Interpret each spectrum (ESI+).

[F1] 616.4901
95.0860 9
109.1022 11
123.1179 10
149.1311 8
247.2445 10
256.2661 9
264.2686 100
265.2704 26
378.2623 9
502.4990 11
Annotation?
Formula candidates: C38H66NO5+ (77% of fragment height). Low-mass fragments fit 123.1179 C9H15+, 109.1022 C8H13+, 95.0860 C7H11+. Observed at 9.2 min.

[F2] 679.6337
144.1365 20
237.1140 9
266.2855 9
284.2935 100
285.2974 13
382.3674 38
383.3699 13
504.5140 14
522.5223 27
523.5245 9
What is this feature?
Formula candidates: C42H83N2O4+ (67% of fragment height). Observed at 10.0 min.

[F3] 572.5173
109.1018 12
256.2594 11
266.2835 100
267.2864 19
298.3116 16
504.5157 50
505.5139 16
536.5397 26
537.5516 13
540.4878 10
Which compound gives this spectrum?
Neutral losses: HCl to 536.5397. Low-mass fragments fit 109.1018 C8H13+. Observed at 10.6 min.

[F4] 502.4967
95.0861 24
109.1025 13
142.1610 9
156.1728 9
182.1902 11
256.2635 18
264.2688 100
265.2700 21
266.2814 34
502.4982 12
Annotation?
Low-mass fragments fit 109.1025 C8H13+, 95.0861 C7H11+. Observed at 10.7 min.

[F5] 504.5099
123.1172 6 C9H15+
142.1612 7
156.1729 8
170.1908 9 C11H24N+
198.2176 7
239.2379 11 C16H31O+
256.2607 20
266.2833 100 C18H36N+
267.2878 36
504.5123 53 precursor
What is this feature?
Best ion formula, uncertain: C34H66NO+. A better scan would help confirm this. Observed at 11.3 min.
Candidates, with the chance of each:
  21% N-[(E,2S,3R)-3-hydroxyoctadec-4-en-2-yl]hexadecanamide, CCCCCCCCCCCCCC=CC(O)C(C)NC(=O)CCCCCCCCCCCCCCC as [M+H-H2O]+
  17% N-[(9Z,12Z)-octadeca-9,12-dienyl]hexadecanamide, CCCCCC=CCC=CCCCCCCCCNC(=O)CCCCCCCCCCCCCCC as [M+H]+
  62% not listed

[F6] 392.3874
109.1042 7
128.1440 97 C8H18N+
156.1485 9
156.1752 100 C10H22N+
157.1769 7
239.2422 6
256.2669 25
310.3100 7 C20H40NO+ (loss of C6H10)
354.3453 6
392.3874 18 precursor
What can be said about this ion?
Best ion formula, uncertain: C26H50NO+. Observed at 9.0 min.

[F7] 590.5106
135.1158 28
233.2265 51
261.2191 35 C16H30NaO+
279.2329 31 C18H31O2+
280.2604 45 C16H35NNaO+
296.2529 30
544.5052 100 C34H67NNaO2+ (loss of CH2O2)
545.5129 40
588.4967 38
590.5099 71 precursor
What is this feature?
Likely formula C35H69NO4 ([M+Na]+, ion C35H69NNaO4+). This ion alone may not settle the call. Observed at 9.2 min.

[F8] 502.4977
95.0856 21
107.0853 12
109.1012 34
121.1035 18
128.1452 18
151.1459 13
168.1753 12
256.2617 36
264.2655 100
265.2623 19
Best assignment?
Low-mass fragments fit 168.1753 C11H22N+. Observed at 10.3 min.

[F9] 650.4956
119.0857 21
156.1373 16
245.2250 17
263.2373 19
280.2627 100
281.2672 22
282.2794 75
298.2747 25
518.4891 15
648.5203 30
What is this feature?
Low-mass fragments fit 119.0857 C9H11+. Observed at 9.0 min.

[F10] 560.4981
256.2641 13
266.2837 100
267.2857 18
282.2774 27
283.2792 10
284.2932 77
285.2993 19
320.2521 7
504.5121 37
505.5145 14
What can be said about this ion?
Not annotated. Observed at 9.8 min.

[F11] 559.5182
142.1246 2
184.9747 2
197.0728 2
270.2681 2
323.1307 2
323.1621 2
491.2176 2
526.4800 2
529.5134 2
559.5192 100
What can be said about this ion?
Best ion formula, uncertain: C34H68N2NaO2+. This ion alone may not settle the call. Observed at 10.7 min.

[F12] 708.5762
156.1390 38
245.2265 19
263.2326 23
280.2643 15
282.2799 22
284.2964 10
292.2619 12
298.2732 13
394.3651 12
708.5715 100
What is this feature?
No confident match or formula. Observed at 9.1 min.

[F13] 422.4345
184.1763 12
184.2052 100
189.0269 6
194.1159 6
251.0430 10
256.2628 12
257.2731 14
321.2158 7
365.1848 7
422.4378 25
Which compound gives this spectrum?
Formula candidates: C28H56NO+ (33% of fragment height). Observed at 9.5 min.

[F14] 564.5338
109.1015 18 C8H13+
245.2286 25 C18H29+
263.2350 26
266.2837 100 C18H36N+
267.2878 20
280.2633 49 C18H34NO+
282.2770 26
284.2942 36 C18H38NO+
328.2815 22
504.5121 41 C34H66NO+ (loss of C2H4O2)
What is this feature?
Probably Cer 36:2;O2, C36H69NO3, as [M+H]+. Observed at 9.3 min.

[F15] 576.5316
544.5052 17 C34H67NNaO2+ (loss of CH4O)
573.5013 1
574.5106 2
576.5310 100 precursor
Best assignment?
Best ion formula, uncertain: C35H71NNaO3+. This ion alone may not settle the call. Observed at 9.7 min.

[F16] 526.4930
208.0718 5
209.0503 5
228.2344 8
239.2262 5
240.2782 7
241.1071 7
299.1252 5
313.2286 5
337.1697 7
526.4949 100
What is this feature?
Best ion formula, uncertain: C34H65NNaO+. This ion alone may not settle the call. Observed at 10.7 min.

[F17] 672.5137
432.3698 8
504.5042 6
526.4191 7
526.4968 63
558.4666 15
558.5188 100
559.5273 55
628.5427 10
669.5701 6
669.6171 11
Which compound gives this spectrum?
Likely inorganic or metal-containing ion. A better scan would help confirm this. Observed at 10.4 min.

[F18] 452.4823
102.0940 1
130.1169 1
200.2044 1
214.2490 1
228.2328 2 C14H30NO+
256.2635 26 C16H34NO+ (loss of C14H28)
257.2655 3
270.2823 1
284.2946 2 C18H38NO+ (loss of C12H24)
452.4821 100 precursor
Which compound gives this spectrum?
Best ion formula, uncertain: C30H62NO+. A better scan would help confirm this. Observed at 10.6 min.
Candidates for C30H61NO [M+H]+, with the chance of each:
  28% N-tetradecylhexadecanamide, CCCCCCCCCCCCCCCC(=O)NCCCCCCCCCCCCCC
  72% not listed

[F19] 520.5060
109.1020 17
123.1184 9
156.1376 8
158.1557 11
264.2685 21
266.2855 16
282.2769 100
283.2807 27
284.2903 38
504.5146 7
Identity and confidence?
Best ion formula, uncertain: C34H66NO2+. A better scan would help confirm this. Observed at 10.1 min.

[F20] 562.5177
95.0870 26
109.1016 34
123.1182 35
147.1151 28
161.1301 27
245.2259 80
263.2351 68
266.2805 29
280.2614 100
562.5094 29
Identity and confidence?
Low-mass fragments fit 123.1182 C9H15+, 109.1016 C8H13+, 95.0870 C7H11+. Observed at 9.4 min.

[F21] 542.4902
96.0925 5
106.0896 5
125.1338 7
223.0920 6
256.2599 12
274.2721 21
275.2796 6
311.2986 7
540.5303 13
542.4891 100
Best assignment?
Best ion formula, uncertain: C34H65NNaO2+. This ion alone may not settle the call. Observed at 10.2 min.

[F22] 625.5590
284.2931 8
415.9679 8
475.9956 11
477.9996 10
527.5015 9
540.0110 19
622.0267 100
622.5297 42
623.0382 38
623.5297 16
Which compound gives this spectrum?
Best ion formula, uncertain: C38H74NO5+. The selected precursor is its M+1 isotope peak. Observed at 10.1 min.

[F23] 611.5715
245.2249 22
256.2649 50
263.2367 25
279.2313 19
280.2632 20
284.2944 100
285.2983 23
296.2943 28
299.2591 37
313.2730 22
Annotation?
Formula candidates: C37H75N2O4+ (83% of fragment height). Under C37H75N2O4+: assigned ions: 313.2730 C19H37O3+, 299.2591 C18H35O3+, 296.2943 C19H38NO+, 284.2944 C18H38NO+, 280.2632 C18H34NO+, 279.2313 C18H31O2+, 263.2367 C18H31O+, 256.2649 C16H34NO+. Observed at 9.1 min.

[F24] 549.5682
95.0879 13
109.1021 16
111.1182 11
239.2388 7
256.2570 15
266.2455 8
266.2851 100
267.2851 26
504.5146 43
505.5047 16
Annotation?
Formula candidates: C36H73N2O+ (45% of fragment height). Neutral losses: C2H7N to 504.5146. Low-mass fragments fit 111.1182 C8H15+, 109.1021 C8H13+. Observed at 10.8 min.

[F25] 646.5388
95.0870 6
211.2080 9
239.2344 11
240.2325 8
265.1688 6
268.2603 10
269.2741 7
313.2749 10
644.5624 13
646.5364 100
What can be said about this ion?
Best ion formula, uncertain: C38H73NNaO5+. This ion alone may not settle the call. Observed at 10.1 min.

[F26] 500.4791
95.0874 7
109.1015 8 C8H13+
114.1280 8 C7H16N+
151.1507 9
163.1520 11
165.1628 9
256.2642 13 C16H34NO+
264.2679 100
265.2663 9
500.4774 20 precursor
Best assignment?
Likely formula C32H63NO ([M+Na]+, ion C32H63NNaO+). This ion alone may not settle the call. Observed at 10.7 min.

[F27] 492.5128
97.1017 11 C7H13+
125.1256 7
156.1712 7
239.2352 10
254.2840 100 C17H36N+
255.2846 16
256.2640 10 C16H34NO+
268.3001 51 C18H38N+
269.3054 25
492.5124 88 precursor
What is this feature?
Best ion formula, uncertain: C33H66NO+. Observed at 11.1 min.

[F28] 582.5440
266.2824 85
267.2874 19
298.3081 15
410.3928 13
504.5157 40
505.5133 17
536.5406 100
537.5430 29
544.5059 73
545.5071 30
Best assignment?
Likely formula C36H71NO4 ([M+H]+, ion C36H72NO4+). Observed at 9.8 min.

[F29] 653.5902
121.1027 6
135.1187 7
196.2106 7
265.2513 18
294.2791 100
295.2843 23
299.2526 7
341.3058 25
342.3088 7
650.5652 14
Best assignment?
Low-mass fragments fit 135.1187 C10H15+, 121.1027 C9H13+. Observed at 10.9 min.

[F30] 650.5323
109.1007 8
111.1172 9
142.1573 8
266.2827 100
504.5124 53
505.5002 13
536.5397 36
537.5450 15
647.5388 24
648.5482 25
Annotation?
Formula candidates: C39H72NO6+ (66% of fragment height). Low-mass fragments fit 111.1172 C8H15+. Observed at 10.4 min.

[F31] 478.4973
95.0866 4
228.2322 15 C14H30NO+
239.2379 5 C16H31O+
240.2689 100 C16H34N+
241.2723 15
256.2621 24 C16H34NO+
257.2652 5
268.2990 50 C18H38N+
269.3013 13
478.4998 50 precursor
Identity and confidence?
Likely formula C32H63NO ([M+H]+, ion C32H64NO+). Observed at 10.7 min.
Candidates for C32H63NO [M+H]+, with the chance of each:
  44% N-[(Z)-hexadec-9-enyl]hexadecanamide, CCCCCCC=CCCCCCCCCNC(=O)CCCCCCCCCCCCCCC
  16% N-[(Z)-octadec-9-enyl]tetradecanamide, CCCCCCCCC=CCCCCCCCCNC(=O)CCCCCCCCCCCCC
  40% not listed

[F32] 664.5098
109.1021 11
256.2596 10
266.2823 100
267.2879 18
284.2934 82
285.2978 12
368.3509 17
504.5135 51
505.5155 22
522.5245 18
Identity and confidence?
Low-mass fragments fit 109.1021 C8H13+. Observed at 9.7 min.

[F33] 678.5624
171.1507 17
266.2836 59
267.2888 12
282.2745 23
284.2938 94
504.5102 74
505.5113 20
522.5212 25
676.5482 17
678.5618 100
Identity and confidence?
Not annotated. Observed at 9.5 min.

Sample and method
Sample origin: Bacillus subtilis
Mass spectrometer: maXis
Sample: strain: EA-CB0015; run type: standard
Data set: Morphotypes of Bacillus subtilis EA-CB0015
Tags: Bacillus subtilis, Morphotype B. subtilis
MassIVE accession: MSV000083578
